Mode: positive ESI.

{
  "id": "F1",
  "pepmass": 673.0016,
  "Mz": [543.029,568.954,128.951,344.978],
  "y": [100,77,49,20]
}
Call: Likely inorganic or metal-containing ion. Estimated probability 0.65. Retention 0.5 min.

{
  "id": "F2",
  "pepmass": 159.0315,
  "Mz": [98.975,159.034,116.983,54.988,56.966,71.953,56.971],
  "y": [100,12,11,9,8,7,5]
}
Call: Likely inorganic or metal-containing ion. Estimated probability 0.80. Retention 1.0 min.

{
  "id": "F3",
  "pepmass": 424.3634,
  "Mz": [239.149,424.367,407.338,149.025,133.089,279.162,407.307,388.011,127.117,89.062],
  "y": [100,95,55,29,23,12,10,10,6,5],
  "annotation": ["C10H23O6+","C22H50NO6+ (precursor)","C22H47O6+ (NH3 lost)","","","","","","",""]
}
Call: Best ion formula, uncertain: C22H50NO6+. This scan alone may not settle the call. Estimated probability 0.86. Retention 2.5 min.

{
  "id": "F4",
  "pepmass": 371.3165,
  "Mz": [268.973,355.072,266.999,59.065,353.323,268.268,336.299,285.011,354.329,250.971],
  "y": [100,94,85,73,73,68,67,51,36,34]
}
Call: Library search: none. No formula scored well. Retention 1.4 min.

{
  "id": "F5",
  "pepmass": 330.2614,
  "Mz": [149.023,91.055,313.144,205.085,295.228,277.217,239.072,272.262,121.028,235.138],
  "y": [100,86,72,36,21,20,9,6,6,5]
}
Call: Composition C18H36NO4+; not identified further. Retention 0.9 min.

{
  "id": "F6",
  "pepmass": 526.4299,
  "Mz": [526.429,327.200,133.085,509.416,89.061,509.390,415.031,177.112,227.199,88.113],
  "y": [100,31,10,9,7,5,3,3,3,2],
  "annotation": ["C27H60NO8+ (precursor)","C14H31O8+","","","","","","","C14H27O2+",""]
}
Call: C27H60NO8+; most likely C27H56O8 as [M+NH4]+. No structure assigned. Class: Organooxygen compounds. Estimated probability 0.84. Retention 1.4 min.

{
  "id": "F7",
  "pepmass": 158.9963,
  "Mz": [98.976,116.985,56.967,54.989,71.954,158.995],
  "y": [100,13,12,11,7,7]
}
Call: Likely inorganic or metal-containing ion. Estimated probability 0.80. Retention 2.3 min.

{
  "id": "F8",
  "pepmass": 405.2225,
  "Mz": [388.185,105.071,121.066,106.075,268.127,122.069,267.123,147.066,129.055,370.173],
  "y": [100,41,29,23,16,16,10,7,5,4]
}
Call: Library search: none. No formula scored well. Small ions: 129.055 C6H9O3+, 121.066 C8H9O+. Retention 0.6 min.

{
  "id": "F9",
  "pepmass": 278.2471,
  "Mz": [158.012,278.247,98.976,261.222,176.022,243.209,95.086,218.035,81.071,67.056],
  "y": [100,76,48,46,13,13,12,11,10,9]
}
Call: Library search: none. No formula scored well. Losses from the precursor: NH3 to 261.222. Small ions: 95.086 C7H11+, 81.071 C6H9+. Retention 1.7 min.

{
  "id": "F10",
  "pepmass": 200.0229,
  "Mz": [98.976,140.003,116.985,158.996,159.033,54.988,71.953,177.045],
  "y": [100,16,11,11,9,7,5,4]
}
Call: Reads as calcium adduct ion (CaC6H10NO4+). Estimated probability 0.80. Retention 2.3 min.

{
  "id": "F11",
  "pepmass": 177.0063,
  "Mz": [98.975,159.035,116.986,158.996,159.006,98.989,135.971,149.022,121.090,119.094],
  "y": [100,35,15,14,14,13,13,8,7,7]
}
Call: Likely metal adduct ion. Estimated probability 0.59. Retention 1.1 min.

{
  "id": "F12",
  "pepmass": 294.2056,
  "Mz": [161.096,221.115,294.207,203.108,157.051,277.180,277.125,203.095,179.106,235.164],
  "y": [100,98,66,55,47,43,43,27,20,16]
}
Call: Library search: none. No formula scored well. Losses from the precursor: NH3 to 277.180. Retention 1.0 min.

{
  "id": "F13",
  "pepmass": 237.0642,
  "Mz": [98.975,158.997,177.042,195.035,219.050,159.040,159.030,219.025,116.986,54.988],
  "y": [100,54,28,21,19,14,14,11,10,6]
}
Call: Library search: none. Tentative formulas, best first: C6H13N4O4S+ (40% of fragment height). Retention 2.3 min.

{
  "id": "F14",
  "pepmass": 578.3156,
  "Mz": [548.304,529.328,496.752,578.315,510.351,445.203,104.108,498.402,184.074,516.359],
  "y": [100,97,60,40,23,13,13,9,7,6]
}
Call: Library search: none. No formula scored well. Losses from the precursor: CH2O to 548.304. Small ions: 104.108 C5H14NO+. Retention 2.0 min.

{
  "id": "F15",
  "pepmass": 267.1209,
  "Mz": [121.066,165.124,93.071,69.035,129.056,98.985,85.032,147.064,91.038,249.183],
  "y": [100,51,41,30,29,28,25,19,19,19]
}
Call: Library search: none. No formula scored well. Small ions: 93.071 C7H9+, 91.038 C3H7O3+. Retention 0.5 min.

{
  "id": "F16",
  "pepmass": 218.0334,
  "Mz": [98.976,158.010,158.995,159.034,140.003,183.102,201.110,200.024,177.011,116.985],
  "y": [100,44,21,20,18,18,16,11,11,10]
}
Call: Reads as calcium adduct ion (CaC6H12NO5+). Estimated probability 0.62. Retention 2.5 min.

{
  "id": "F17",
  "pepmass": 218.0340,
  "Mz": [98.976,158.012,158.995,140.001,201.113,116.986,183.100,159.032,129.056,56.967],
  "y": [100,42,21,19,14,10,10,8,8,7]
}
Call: Reads as calcium adduct ion (CaC6H12NO5+). Estimated probability 0.62. Retention 2.9 min.

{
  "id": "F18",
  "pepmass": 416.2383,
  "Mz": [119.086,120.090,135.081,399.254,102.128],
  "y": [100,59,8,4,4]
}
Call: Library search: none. Tentative formulas, best first: C19H34N3O7+ (80% of fragment height). Small ions: 135.081 C9H11O+, 119.086 C9H11+. Retention 0.7 min.

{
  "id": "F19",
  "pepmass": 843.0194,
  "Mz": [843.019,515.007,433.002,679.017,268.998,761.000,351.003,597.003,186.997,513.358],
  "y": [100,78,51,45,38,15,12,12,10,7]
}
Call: Reads as salt cluster ion (C20H30O20Na11+). Estimated probability 0.83. Retention 0.4 min.

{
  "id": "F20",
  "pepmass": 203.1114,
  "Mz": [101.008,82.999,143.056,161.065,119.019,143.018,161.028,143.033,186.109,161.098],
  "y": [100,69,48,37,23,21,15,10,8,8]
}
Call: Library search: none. No formula scored well. Losses from the precursor: C3H6 to 161.065. Retention 2.6 min.

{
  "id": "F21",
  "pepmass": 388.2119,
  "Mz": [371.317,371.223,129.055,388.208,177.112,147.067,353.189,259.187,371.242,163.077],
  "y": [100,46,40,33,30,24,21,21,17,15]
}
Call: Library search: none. No formula scored well. Small ions: 129.055 C6H9O3+. Retention 1.0 min.

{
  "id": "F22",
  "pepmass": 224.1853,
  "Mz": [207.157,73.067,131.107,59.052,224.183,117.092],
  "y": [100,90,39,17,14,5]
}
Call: Composition C10H26NO4+; not identified further. This scan alone may not settle the call. Retention 0.5 min.

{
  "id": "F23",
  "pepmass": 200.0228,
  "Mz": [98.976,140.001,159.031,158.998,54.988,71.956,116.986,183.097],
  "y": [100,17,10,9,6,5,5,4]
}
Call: Reads as calcium adduct ion (CaC6H10NO4+). Estimated probability 0.80. Retention 1.0 min.

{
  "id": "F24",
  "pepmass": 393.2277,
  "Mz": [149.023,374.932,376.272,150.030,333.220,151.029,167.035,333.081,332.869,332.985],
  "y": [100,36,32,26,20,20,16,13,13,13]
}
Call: Best ion formula, uncertain: C22H33O6+. Retention 1.7 min.

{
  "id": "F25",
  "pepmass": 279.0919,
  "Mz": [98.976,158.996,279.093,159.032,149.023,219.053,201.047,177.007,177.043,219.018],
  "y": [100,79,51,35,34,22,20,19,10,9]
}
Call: Likely metal adduct ion. Estimated probability 0.56. Retention 1.6 min.

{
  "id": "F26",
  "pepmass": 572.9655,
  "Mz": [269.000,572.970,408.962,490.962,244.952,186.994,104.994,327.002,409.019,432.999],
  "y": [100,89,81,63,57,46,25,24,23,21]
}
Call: Reads as salt cluster ion (C12H18O12ClNa8+). Estimated probability 0.82. Retention 0.4 min.

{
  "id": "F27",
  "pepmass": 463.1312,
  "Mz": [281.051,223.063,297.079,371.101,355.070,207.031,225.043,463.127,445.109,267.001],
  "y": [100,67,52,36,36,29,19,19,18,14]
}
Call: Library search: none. No formula scored well. Retention 2.2 min.

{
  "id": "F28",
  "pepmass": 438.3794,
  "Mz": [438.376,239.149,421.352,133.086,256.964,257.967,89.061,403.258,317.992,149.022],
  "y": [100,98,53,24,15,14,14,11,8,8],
  "annotation": ["C23H52NO6+ (precursor)","C10H23O6+","C23H49O6+ (NH3 lost)","","","","","","",""]
}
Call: Best ion formula, uncertain: C23H52NO6+. The call may need more than this one scan. Estimated probability 0.61. Retention 1.7 min.
Chance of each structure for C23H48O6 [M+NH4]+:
  2-[2-[2-[2-(2-tridecoxyethoxy)ethoxy]ethoxy]ethoxy]ethanol, CCCCCCCCCCCCCOCCOCCOCCOCCOCCO (0.15)
  none of these (0.85)

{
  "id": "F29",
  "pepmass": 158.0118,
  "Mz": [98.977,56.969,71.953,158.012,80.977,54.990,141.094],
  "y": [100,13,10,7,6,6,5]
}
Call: Likely inorganic or metal-containing ion. Estimated probability 0.80. Retention 2.6 min.

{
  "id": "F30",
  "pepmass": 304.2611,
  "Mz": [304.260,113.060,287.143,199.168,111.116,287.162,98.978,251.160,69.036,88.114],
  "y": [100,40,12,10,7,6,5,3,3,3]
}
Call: Composition C18H35NNaO+; not identified further. Another ion of the same compound would help confirm this. Retention 2.8 min.

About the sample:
Run type: standard
Method: reversed phase LC-QTOF
Material: lipid standards
Dataset: Metabolomics Workbench ST000758 - GNPS - Effects of caloric restriction in HCR/LCR rats
Accession: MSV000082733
